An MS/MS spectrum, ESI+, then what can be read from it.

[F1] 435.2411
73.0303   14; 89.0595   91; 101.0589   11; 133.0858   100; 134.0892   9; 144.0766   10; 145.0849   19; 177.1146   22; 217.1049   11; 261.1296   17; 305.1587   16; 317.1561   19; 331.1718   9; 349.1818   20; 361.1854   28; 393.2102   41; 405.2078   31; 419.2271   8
Low-mass fragments fit 144.0766 C5H10N3O2+, 133.0858 C6H13O3+, 89.0595 C4H9O2+. Commonly read as 133.0858 (polyethylene glycol unit), 89.0595 (polyethylene glycol unit), though other structures fit. No formula scored well. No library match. RT = 4.2 min

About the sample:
Source given for the study: Marine Sediment
MS platform: impact
Study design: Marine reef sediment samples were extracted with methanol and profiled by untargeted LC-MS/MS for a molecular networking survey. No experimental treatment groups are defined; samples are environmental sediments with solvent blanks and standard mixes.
Material: marine reef sediment
Extract: 50% methanol
Method: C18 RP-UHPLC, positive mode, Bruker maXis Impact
Data set: SEED Sediment Samples Dec 2018
Tags: Marine Sediment, Reef, Soil
Accession: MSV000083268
